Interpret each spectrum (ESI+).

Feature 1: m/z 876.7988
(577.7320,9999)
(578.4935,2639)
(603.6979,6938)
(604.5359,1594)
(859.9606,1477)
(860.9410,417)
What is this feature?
Best ion formula, uncertain: C55H106NO6+. Observed at 1688 s.

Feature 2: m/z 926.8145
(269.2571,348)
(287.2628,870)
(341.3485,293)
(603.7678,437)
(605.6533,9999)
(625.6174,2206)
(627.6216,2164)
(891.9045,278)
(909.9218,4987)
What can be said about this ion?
Best ion formula, uncertain: C59H108NO6+. A better scan would help confirm this. Observed at 1690 s.

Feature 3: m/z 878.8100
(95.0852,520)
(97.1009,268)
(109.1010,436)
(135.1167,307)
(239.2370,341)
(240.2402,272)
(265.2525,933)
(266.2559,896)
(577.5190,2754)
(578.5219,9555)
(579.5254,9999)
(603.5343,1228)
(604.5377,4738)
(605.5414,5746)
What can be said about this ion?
Best ion formula, uncertain: C55H108NO6+. A better scan would help confirm this. Observed at 1690 s.

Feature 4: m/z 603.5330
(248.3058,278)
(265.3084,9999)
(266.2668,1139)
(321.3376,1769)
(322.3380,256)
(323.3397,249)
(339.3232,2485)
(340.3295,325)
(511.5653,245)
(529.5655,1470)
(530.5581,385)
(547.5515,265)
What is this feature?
The ion is C39H71O4+. A better scan would help confirm this. Some main peaks are unassigned, so the spectrum may be mixed. Observed at 1690 s.

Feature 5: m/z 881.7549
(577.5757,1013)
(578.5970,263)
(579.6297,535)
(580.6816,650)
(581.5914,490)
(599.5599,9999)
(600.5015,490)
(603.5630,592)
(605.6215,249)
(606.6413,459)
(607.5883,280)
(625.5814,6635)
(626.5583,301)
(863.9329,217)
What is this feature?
Likely formula C55H102O6 ([M+Na]+, ion C55H102NaO6+). Likely class: Glycerolipids. A better scan would help confirm this. Observed at 1692 s.
Assigned peaks: 599.5599 C37H75O5+

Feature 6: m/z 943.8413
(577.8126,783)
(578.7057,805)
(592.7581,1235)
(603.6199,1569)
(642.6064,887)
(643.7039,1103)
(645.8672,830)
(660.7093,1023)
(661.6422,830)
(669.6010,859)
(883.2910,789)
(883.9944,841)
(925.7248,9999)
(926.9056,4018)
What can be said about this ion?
Best ion formula, uncertain: C59H111N2O6+. This ion alone may not settle the call. Observed at 1694 s.

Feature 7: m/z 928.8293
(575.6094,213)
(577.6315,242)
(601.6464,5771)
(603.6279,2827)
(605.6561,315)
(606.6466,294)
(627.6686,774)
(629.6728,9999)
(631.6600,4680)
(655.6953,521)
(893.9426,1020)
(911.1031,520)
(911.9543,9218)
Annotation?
Best ion formula, uncertain: C59H110NO6+. A better scan would help confirm this. Observed at 1698 s.

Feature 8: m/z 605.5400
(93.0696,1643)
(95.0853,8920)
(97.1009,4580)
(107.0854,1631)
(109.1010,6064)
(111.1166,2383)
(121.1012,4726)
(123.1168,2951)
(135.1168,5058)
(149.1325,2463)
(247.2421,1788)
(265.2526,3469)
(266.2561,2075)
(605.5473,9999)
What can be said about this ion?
Low-mass fragments fit 149.1325 C11H17+, 135.1168 C10H15+, 123.1168 C9H15+, 121.1012 C9H13+, 111.1166 C8H15+, 109.1010 C8H13+, 107.0854 C8H11+, 97.1009 C7H13+, 95.0853 C7H11+, 93.0696 C7H9+. Ranked ion formulas (unconfirmed): C41H69N2O+ (77% of fragment height). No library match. Observed at 1698 s.

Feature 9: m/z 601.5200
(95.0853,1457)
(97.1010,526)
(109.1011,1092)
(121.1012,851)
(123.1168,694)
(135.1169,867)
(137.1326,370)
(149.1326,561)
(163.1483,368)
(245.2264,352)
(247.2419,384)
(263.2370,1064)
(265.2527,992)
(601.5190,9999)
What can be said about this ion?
Likely formula C39H70O5 ([M+H-H2O]+, ion C39H69O4+). Observed at 1700 s.
Assigned peaks: 601.5190 precursor; 265.2527 C18H33O+; 263.2370 C18H31O+; 247.2419 C18H31+; 245.2264 C18H29+; 163.1483 C12H19+; 149.1326 C11H17+; 137.1326 C10H17+; 135.1169 C10H15+; 123.1168 C9H15+; 121.1012 C9H13+; 109.1011 C8H13+; 97.1010 C7H13+; 95.0853 C7H11+

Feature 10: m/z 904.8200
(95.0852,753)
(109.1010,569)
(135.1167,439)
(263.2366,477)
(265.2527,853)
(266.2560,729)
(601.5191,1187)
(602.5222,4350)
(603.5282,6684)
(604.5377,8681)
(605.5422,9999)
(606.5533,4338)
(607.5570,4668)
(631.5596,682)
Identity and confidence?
The ion is C57H108NO6+. The selected precursor is its M+2 isotope peak. Observed at 1701 s.

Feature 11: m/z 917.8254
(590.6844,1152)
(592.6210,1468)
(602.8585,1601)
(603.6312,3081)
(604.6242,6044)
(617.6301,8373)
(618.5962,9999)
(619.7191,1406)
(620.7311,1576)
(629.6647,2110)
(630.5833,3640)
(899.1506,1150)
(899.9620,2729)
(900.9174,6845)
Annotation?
Best ion formula, uncertain: C57H109N2O6+. This ion alone may not settle the call. Observed at 1702 s.

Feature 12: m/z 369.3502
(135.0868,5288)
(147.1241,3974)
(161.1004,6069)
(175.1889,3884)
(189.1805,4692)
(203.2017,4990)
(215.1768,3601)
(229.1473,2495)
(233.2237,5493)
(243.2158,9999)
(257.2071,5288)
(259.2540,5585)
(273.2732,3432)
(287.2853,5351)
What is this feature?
Best ion formula, uncertain: C27H45+. A better scan would help confirm this. Some main peaks are unassigned, so the spectrum may be mixed. Observed at 1704 s.

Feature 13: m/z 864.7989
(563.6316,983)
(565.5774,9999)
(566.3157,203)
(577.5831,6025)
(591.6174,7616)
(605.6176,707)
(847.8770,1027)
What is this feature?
The ion is C54H106NO6+. A better scan would help confirm this. Observed at 1704 s.

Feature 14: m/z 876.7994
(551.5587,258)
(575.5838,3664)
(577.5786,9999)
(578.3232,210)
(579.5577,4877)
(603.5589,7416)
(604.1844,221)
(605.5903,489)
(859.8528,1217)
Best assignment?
Best ion formula, uncertain: C55H106NO6+. Observed at 1706 s.
Assigned peaks: 603.5589 C39H73NO3+•

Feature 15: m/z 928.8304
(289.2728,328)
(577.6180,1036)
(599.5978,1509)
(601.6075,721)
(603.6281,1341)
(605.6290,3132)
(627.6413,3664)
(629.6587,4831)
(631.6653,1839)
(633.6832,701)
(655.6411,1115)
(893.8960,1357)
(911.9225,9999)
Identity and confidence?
Best ion formula, uncertain: C59H110NO6+. Observed at 1706 s.

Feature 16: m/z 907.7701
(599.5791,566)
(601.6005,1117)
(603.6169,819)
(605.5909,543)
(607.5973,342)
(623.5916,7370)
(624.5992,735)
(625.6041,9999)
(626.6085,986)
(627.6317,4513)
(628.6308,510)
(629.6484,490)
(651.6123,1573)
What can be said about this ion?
The ion is C57H104NaO6+. A better scan would help confirm this. Observed at 1707 s.

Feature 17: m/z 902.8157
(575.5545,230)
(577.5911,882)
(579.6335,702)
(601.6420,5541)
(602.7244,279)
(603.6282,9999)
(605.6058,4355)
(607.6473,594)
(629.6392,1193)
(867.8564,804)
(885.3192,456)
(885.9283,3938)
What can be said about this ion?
The ion is C57H108NO6+. Observed at 1708 s.

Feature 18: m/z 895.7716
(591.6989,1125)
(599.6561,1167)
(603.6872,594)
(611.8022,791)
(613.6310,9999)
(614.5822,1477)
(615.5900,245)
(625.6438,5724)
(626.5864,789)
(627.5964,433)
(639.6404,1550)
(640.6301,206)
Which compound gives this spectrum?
The ion is C56H104NaO6+. A better scan would help confirm this. Observed at 1709 s.

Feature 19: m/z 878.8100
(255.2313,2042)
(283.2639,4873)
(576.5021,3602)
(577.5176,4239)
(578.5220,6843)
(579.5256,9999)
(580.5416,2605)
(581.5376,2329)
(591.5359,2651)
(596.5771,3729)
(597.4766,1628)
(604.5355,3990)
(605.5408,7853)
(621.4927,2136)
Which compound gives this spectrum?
The ion is C55H108NO6+. A better scan would help confirm this. Observed at 1709 s.

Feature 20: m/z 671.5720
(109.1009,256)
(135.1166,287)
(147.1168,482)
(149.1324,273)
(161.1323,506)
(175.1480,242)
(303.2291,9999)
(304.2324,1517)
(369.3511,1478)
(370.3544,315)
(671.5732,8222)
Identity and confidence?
A weak lead: CE 18:2, C45H76O2, [M+Na]+. Observed at 1710 s.
Assigned peaks: 671.5732 precursor; 369.3511 C27H45+; 303.2291 C18H32NaO2+; 161.1323 C12H17+; 147.1168 C11H15+

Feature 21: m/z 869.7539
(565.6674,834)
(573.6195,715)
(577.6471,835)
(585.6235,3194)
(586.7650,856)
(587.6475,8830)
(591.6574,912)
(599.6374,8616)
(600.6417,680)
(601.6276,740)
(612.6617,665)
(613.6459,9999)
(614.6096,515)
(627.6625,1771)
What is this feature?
The ion is C54H102NaO6+. A better scan would help confirm this. Observed at 1711 s.

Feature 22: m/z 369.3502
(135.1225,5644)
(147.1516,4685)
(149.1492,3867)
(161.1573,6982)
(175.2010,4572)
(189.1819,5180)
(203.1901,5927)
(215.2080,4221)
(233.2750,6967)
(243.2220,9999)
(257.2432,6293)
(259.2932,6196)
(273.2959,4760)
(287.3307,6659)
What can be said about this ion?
The ion is C27H45+. A better scan would help confirm this. Some main peaks are unassigned, so the spectrum may be mixed. Observed at 1713 s.

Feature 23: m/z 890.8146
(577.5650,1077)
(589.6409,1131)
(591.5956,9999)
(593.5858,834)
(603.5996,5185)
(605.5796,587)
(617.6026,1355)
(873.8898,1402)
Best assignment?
Best ion formula, uncertain: C56H108NO6+. A better scan would help confirm this. Observed at 1713 s.

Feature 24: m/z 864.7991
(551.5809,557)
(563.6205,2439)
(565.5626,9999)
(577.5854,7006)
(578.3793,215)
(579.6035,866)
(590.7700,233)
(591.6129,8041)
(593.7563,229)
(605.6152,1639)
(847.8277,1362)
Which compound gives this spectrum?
Best ion formula, uncertain: C54H106NO6+. A better scan would help confirm this. Observed at 1713 s.

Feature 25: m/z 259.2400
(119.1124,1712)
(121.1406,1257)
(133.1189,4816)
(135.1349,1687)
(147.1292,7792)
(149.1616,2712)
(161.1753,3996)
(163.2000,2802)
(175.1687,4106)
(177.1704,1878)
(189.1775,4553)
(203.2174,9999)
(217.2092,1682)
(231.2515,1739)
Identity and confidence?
The ion is C19H31+. A better scan would help confirm this. Some main peaks are unassigned, so the spectrum may be mixed. Observed at 1718 s.

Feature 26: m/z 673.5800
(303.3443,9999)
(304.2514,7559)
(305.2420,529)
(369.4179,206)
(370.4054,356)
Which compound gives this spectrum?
Best ion formula, uncertain: C45H76NaO2+. The selected precursor is its M+2 isotope peak. Observed at 1720 s.

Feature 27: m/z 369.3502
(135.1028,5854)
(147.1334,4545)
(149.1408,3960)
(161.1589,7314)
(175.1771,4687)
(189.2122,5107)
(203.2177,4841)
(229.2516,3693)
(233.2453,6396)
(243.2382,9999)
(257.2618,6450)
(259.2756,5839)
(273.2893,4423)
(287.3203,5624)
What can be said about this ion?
Best ion formula, uncertain: C27H45+. A better scan would help confirm this. Some main peaks are unassigned, so the spectrum may be mixed. Observed at 1721 s.

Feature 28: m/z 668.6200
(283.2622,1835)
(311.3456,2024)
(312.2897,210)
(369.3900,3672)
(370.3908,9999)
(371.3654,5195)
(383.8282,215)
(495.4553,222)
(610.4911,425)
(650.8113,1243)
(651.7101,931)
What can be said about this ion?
Best ion formula, uncertain: C41H82NO5+. A better scan would help confirm this. Observed at 1722 s.

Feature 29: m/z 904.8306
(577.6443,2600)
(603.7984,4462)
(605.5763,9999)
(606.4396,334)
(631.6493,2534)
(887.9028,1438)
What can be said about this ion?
Best ion formula, uncertain: C57H110NO6+. Observed at 1723 s.

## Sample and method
MS platform: LTQ Velos ETD
Study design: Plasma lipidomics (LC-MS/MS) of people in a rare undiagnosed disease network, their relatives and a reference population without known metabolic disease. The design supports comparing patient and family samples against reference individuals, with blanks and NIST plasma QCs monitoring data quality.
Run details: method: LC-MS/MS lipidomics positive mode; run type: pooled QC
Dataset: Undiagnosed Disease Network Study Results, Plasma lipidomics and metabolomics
